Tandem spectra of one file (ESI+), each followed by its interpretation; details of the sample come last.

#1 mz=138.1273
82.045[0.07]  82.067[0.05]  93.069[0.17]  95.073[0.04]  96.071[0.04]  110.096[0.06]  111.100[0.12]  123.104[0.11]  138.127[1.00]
Losses from the precursor: C2H4 to 110.096, C2H7N to 93.069. Likely formula C9H15N ([M+H]+, ion C9H16N+). Retention time: 5.1 min.
Possible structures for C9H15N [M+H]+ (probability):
27% 4a-methyl-2,3,4,5,6,7-hexahydrocyclopenta[b]pyridine, CC12CCCN=C1CCC2
12% 1-methyl-2,3,4,4a,5,6-hexahydrocyclopenta[b]pyridine, CN1CCCC2CCC=C21
8% 3-methyl-2,3,5,6,7,8-hexahydroindolizine, CC1CC=C2CCCCN21
5% 6-(2-methylprop-1-enyl)-2,3,4,5-tetrahydropyridine, CC(C)=CC1=NCCCC1
48% not listed

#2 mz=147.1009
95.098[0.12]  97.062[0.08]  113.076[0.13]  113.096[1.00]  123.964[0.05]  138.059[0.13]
Best ion formula, uncertain: C7H15O3+. Retention time: 6.2 min.

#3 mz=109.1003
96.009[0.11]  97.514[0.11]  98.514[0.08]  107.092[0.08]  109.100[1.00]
Best ion formula, uncertain: C8H13+. Possibly formed in the source. Retention time: 3.7 min.

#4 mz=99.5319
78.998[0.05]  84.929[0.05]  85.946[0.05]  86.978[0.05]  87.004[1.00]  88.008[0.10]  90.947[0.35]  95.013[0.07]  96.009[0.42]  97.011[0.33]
Unassigned. Retention time: 15.0 min.

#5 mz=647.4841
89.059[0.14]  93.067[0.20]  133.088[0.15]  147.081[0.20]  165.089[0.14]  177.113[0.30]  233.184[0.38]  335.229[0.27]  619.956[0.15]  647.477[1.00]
Fragments with one fitting formula: 89.059 C4H9O2+. Commonly read as 89.059 (polyethylene glycol unit), though other structures fit. Retention time: 12.4 min.

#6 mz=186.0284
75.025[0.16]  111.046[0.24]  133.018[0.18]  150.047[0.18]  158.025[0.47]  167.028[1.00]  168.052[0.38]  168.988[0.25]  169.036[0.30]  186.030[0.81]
Unknown. Retention time: 2.4 min.

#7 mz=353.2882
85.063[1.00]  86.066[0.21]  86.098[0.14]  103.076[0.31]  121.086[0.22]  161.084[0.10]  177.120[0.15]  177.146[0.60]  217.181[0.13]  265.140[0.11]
The ion at 177.146 would be the monomer if this is a proton-bound dimer. Fragments with one fitting formula: 121.086 C5H13O3+, 86.098 C5H12N+. Retention time: 4.4 min.

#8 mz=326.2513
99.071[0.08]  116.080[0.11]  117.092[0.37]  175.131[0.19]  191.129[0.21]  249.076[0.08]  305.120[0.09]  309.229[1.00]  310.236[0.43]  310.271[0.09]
Likely formula C15H32O6 ([M+NH4]+, ion C15H36NO6+). Likely class: Organooxygen compounds. This scan alone may not settle the call. Retention time: 3.0 min.
Possible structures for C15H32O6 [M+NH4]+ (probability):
34% OCCCOCCCOCCCOCCCOCCCO
12% PPG (5), CC(O)COC(C)COC(C)COC(C)COC(C)CO
54% not listed

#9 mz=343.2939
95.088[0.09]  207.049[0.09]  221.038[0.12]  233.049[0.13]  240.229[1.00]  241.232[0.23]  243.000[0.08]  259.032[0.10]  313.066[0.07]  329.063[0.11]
Composition C19H39N2O3+; not identified further. This scan alone may not settle the call. Retention time: 5.2 min.

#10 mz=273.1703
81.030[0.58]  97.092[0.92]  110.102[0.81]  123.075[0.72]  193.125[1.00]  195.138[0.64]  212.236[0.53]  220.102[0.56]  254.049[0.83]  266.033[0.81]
Best ion formula, uncertain: C14H25O5+. This ion alone may not settle the call. Much of the strong signal is not assigned to this ion. Retention time: 5.4 min.

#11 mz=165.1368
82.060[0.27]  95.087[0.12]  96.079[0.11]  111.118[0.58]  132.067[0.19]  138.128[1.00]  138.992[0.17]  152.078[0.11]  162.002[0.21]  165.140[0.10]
Likely formula C10H16N2 ([M+H]+, ion C10H17N2+). Retention time: 4.4 min.
Possible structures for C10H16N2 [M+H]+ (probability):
7% 2,5-diisocyano-2,4-dimethylhexane, [C-]#[N+]C(C)C(C)CC(C)(C)[N+]#[C-]
5% 2,5-diisocyano-2,5-dimethylhexane, [C-]#[N+]C(C)(C)CCC(C)(C)[N+]#[C-]
88% not listed

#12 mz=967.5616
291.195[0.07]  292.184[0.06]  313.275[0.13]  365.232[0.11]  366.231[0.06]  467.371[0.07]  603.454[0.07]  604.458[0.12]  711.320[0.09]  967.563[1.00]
Unassigned. Retention time: 10.2 min.

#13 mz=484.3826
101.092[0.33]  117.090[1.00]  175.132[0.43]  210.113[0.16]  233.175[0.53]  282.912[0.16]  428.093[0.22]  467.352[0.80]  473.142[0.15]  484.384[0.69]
Losses from the precursor: NH3 to 467.352. Ranked ion formulas (unconfirmed): C28H54NO3S+ (score 0.10, explains 46%). Retention time: 6.5 min.

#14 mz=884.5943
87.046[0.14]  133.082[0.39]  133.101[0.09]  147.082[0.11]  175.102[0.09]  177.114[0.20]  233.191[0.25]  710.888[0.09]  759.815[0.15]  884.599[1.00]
Fragments with one fitting formula: 133.101 C10H13+. Retention time: 10.0 min.

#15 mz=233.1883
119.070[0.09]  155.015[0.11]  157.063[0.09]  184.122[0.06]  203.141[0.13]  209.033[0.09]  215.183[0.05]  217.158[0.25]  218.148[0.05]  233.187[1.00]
Best ion formula, uncertain: C16H25O+. This scan alone may not settle the call. Retention time: 6.5 min.

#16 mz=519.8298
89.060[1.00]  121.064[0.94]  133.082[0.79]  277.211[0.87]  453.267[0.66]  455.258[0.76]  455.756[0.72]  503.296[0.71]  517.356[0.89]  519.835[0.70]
Fragments with one fitting formula: 89.060 C4H9O2+. Commonly read as 89.060 (polyethylene glycol unit), though other structures fit. Retention time: 12.5 min.

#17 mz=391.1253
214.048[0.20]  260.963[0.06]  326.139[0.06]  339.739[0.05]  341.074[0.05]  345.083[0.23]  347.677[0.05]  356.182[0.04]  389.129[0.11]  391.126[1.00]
Losses from the precursor: C2H6O to 345.083. Retention time: 7.0 min.

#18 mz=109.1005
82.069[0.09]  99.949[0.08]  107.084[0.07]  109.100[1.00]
Best ion formula, uncertain: C8H13+. Possibly formed in the source. Retention time: 3.7 min.

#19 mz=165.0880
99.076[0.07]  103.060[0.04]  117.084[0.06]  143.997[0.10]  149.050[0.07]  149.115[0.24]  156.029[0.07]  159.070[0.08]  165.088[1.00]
Losses from the precursor: CH4S to 117.084. Retention time: 1.7 min.

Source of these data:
Organism: Citrus sinensis
Mass spectrometer: maXis 4G
Study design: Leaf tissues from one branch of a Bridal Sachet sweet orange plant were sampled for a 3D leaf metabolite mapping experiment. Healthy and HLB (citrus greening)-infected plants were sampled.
This injection: material: leaf; extract: ethanol (100%)
Study: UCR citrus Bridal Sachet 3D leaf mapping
